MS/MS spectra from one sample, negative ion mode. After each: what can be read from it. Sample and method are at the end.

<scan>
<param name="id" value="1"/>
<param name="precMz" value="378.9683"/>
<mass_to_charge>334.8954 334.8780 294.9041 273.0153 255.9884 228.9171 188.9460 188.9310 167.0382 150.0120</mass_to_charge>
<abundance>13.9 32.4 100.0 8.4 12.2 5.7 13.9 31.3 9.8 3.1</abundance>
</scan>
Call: Reads as inorganic or metal-containing ion. RT 368 s. CE 30.

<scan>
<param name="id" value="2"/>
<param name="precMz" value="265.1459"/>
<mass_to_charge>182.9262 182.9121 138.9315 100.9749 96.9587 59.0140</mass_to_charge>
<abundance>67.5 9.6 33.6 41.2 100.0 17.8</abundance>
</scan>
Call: Ion C12H25O4S-, likely [M-H]- of C12H26O4S; structure open. Much of the strong signal is not assigned to this ion. RT 367 s. CE 30.

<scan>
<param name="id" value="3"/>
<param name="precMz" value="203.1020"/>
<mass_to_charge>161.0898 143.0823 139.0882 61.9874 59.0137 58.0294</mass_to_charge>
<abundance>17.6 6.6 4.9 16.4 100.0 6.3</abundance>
<label>"" "C6H11N2O2- (loss of C2H4O2)" "C7H11N2O- (loss of CH2O2 + H2O)" "" "C2H3O2- (loss of C6H12N2O2)" "C2H4NO- (loss of C6H11NO3)"</label>
</scan>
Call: Tentative composition C8H15N2O4-. The spectrum may be mixed. RT 368 s. CE 30.

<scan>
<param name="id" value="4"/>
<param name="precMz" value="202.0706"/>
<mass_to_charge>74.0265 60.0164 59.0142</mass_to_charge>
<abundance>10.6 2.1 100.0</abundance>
<label>"C2H4NO2- (loss of C6H8O3)" "" "C2H3O2- (loss of C6H9NO3)"</label>
</scan>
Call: Ion C8H12NO5-, likely [M-H]- of C8H13NO5; structure open. A better scan would help confirm this. RT 372 s. CE 30.

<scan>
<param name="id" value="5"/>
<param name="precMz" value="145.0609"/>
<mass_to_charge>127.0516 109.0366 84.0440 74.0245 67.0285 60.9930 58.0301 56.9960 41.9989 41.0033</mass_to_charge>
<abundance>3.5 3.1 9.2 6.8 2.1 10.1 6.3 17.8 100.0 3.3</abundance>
<label>"" "" "C4H6NO- (loss of CH3NO2)" "C2H4NO2- glycinate" "" "CHO3- (loss of C4H8N2)" "C2H4NO- (loss of C3H5NO2)" "" "CNO- cyanate" ""</label>
</scan>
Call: Likely Glutamine, NC(=O)CCC(N)C(=O)O (C5H10N2O3, [M-H]-). Class: Carboxylic acids and derivatives. RT 369 s. CE 30.
Structure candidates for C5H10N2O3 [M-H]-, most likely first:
  Glutamine, NC(=O)CCC(N)C(=O)O, p=79%
  none of these, p=21%

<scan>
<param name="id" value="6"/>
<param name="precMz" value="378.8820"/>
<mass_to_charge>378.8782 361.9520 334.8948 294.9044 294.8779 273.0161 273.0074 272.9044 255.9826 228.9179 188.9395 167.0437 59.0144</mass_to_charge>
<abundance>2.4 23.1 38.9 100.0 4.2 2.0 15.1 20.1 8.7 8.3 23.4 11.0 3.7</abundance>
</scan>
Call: Reads as inorganic or metal-containing ion. The spectrum may be mixed. RT 367 s. CE 30.

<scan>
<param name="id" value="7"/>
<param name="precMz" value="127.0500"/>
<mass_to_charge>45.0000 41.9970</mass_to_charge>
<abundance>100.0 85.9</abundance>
<label>"CHO2- (loss of C4H6N2)" "CNO- (loss of C4H7NO)"</label>
</scan>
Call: The ion is C5H7N2O2-. A better scan would help confirm this. RT 366 s. CE 30.
Structure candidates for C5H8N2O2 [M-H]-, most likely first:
  5,6-dihydro thymine, CC1CNC(=O)NC1=O, p=12%
  5,5-Dimethylhydantoin, CC1(C)NC(=O)NC1=O, p=7%
  none of these, p=81%

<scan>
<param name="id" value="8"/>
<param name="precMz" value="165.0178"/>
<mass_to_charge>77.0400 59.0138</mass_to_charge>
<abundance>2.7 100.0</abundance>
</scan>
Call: Ion C8H5O4-, likely [M-H]- of C8H6O4; structure open. The spectrum may be mixed. RT 368 s. CE 30.

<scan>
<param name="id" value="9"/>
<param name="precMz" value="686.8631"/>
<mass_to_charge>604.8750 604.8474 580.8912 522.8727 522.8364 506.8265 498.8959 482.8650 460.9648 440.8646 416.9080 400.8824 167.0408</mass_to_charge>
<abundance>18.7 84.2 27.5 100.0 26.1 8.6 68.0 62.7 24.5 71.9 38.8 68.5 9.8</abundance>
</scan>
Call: Reads as inorganic or metal-containing ion. A better scan would help confirm this. RT 365 s. CE 30.

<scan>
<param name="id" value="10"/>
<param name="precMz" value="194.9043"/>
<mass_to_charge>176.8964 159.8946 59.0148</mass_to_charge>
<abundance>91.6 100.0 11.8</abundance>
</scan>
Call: Reads as inorganic or metal-containing ion. A better scan would help confirm this. RT 368 s. CE 30.

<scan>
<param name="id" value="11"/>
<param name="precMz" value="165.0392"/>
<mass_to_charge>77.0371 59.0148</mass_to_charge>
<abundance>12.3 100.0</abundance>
<label>"" "C2H3O2- (loss of C3H6O4)"</label>
</scan>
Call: Ion C5H9O6-, likely [M-H]- of C5H10O6; structure open. RT 372 s. CE 30.
Structure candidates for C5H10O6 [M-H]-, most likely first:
  Xylonic acid, O=C(O)C(O)C(O)C(O)CO, p=12%
  3,4,5,5-tetrahydroxypentanoic acid, O=C(O)CC(O)C(O)C(O)O, p=4%
  none of these, p=84%

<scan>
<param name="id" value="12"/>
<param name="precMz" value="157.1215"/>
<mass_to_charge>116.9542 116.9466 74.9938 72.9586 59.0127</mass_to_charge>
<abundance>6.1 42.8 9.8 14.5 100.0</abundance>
<label>"" "" "" "" "C2H3O2- (loss of C7H14)"</label>
</scan>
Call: Ion C9H17O2-, likely [M-H]- of C9H18O2; structure open. The spectrum may be mixed. RT 369 s. CE 30.
Structure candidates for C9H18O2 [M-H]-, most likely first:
  Perlargonic acid, CCCCCCCCC(=O)O, p=14%
  4-Methyl-octanoic Acid, CCCCC(C)CCC(=O)O, p=5%
  Heptyl acetate, CCCCCCCOC(C)=O, p=4%
  none of these, p=77%

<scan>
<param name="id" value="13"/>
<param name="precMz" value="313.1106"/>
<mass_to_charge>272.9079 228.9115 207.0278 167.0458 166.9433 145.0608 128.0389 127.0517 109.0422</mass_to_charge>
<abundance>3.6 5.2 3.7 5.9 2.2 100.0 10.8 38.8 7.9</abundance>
<label>"" "" "" "C7H7N2O3- (loss of C5H10N2O3)" "" "C5H9N2O3- (loss of C7H8N2O3)" "" "C5H7N2O2- (loss of C7H10N2O4)" "C5H5N2O-"</label>
</scan>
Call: Tentative composition C12H17N4O6-. RT 372 s. CE 30.

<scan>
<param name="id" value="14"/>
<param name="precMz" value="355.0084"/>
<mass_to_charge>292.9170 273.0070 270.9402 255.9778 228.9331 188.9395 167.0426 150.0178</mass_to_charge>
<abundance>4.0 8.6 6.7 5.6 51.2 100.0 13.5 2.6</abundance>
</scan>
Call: Reads as inorganic or metal-containing ion. RT 365 s. CE 30.

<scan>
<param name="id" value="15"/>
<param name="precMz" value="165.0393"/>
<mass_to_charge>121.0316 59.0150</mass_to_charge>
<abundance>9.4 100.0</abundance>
<label>"" "C2H3O2- (loss of C3H6O4)"</label>
</scan>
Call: The ion is C5H9O6-. A better scan would help confirm this. RT 371 s. CE 30.
Structure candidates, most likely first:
  Xylonic acid, O=C(O)C(O)C(O)C(O)CO as [M-H]-, p=7%
  Xylan,Birch, OC1OC(O)C(O)C(O)C1O as [M-H]-, p=5%
  Glycolaldehyde dimer, OC1COC(O)CO1 as [M+HCOO]-, p=3%
  none of these, p=85%

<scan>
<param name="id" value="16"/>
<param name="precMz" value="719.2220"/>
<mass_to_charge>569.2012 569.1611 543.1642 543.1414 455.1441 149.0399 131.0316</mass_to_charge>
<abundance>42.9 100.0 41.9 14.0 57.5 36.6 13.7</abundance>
<label>"" "C18H33O20- (loss of C9H10O2)" "" "C16H31O20- (loss of C11H12O2)" "C17H27O14-" "" ""</label>
</scan>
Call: Tentative composition C27H43O22-. A better scan would help confirm this. RT 368 s. CE 30.
Structure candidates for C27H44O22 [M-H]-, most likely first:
  CC(C)C1OC(COC2OC(CO)C(O)C(OC3OC(C(=O)O)C(O)C(O)C3O)C2O)C(O)C(OC2OC(C(=O)O)C(O)C(O)C2O)C1O, p=12%
  none of these, p=88%

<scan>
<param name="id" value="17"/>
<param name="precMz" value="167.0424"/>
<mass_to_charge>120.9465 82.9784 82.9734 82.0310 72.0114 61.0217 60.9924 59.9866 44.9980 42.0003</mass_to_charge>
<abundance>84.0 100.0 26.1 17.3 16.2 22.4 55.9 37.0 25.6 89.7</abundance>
<label>"" "" "CNaO3- (loss of C4H8N2)" "C4H4NO- (loss of CH4NNaO2)" "" "" "CHO3- (loss of C4H7N2Na)" "" "CHO2- (loss of C4H7N2NaO)" "CNO- (loss of C4H8NNaO2)"</label>
</scan>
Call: Tentative composition C5H8N2NaO3-. This ion alone may not settle the call. RT 366 s. CE 30.

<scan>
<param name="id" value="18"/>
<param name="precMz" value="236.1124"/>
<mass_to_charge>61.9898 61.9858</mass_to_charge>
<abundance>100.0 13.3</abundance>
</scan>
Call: Tentative composition C9H18NO6-. A better scan would help confirm this. RT 372 s. CE 30.

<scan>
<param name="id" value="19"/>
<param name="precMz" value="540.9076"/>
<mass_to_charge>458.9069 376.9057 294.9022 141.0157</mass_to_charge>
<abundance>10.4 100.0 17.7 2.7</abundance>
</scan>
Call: Reads as inorganic or metal-containing ion. RT 365 s. CE 30.

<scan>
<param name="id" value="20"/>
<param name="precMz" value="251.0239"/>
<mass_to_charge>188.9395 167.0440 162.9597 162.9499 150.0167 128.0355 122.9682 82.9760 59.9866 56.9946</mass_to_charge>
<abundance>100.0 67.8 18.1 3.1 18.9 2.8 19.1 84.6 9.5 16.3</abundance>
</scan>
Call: Reads as inorganic or metal-containing ion. RT 366 s. CE 30.

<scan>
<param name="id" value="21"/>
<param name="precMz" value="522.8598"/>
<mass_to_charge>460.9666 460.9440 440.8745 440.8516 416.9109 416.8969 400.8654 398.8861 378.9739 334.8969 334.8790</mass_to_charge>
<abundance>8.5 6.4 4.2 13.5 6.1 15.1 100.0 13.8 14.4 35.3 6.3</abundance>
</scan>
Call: Reads as inorganic or metal-containing ion. RT 366 s. CE 30.

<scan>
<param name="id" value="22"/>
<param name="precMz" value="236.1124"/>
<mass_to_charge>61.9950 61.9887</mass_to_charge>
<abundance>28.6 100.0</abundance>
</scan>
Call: Tentative composition C9H18NO6-. A better scan would help confirm this. RT 372 s. CE 30.

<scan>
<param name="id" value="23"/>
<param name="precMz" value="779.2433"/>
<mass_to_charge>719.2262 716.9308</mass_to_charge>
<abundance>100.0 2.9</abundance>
<label>"C27H43O22- (loss of C2H4O2)" ""</label>
</scan>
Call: Tentative composition C29H47O24-. This ion alone may not settle the call. RT 369 s. CE 30.

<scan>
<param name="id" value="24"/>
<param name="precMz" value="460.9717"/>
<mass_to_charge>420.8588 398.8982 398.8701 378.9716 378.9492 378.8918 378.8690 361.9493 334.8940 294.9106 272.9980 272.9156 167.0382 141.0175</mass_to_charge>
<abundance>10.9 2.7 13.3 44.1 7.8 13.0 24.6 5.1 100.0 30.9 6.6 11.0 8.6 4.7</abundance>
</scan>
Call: Reads as inorganic or metal-containing ion. A better scan would help confirm this. RT 367 s. CE 30.

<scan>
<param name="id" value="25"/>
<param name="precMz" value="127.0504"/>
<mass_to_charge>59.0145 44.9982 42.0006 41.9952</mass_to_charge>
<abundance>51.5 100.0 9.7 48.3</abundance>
<label>"C2H3O2- (loss of C3H4N2)" "CHO2- (loss of C4H6N2)" "" ""</label>
</scan>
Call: Ion C5H7N2O2-, likely [M-H]- of C5H8N2O2; structure open. RT 366 s. CE 30.

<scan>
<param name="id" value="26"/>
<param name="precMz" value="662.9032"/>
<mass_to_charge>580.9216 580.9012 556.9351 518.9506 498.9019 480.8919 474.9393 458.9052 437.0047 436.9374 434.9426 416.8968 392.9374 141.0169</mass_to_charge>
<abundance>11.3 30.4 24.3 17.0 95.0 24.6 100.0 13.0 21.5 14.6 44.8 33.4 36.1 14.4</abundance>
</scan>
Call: Reads as inorganic or metal-containing ion. RT 364 s. CE 30.

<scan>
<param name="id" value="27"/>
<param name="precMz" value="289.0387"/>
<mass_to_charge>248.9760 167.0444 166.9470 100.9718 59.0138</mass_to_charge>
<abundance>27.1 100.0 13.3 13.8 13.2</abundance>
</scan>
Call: Reads as inorganic or metal-containing ion. A better scan would help confirm this. RT 365 s. CE 30.

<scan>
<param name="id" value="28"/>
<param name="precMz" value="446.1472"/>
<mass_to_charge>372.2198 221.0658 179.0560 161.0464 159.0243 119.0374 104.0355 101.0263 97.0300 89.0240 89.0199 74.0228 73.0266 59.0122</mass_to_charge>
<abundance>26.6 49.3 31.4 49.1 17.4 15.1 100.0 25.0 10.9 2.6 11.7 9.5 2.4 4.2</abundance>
<label>"" "C8H13O7-" "C6H11O6-" "C6H9O5-" "" "" "C3H6NO3-" "" "C5H5O2-" "" "" "" "" "C2H3O2-"</label>
</scan>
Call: Tentative composition C15H28NO14-. RT 373 s. CE 30.

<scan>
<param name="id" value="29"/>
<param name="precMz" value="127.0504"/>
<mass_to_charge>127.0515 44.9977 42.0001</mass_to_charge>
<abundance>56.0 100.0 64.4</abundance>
<label>"precursor" "CHO2- (loss of C4H6N2)" "CNO- (loss of C4H7NO)"</label>
</scan>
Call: Ion C5H7N2O2-, likely [M-H]- of C5H8N2O2; structure open. A better scan would help confirm this. RT 372 s. CE 30.
Structure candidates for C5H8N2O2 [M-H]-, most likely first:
  5,6-dihydro thymine, CC1CNC(=O)NC1=O, p=12%
  5,5-Dimethylhydantoin, CC1(C)NC(=O)NC1=O, p=7%
  none of these, p=81%

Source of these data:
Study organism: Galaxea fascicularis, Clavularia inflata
Mass spectrometer: ABI Sciex 6600 TripleTOF
Study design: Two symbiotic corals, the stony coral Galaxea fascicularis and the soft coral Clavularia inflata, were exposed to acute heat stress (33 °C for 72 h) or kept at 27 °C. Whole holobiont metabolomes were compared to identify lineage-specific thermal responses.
This injection: material: whole coral holobiont; time: 72 h; treatment: heat stress (33 °C); method: HILIC, negative mode
Title: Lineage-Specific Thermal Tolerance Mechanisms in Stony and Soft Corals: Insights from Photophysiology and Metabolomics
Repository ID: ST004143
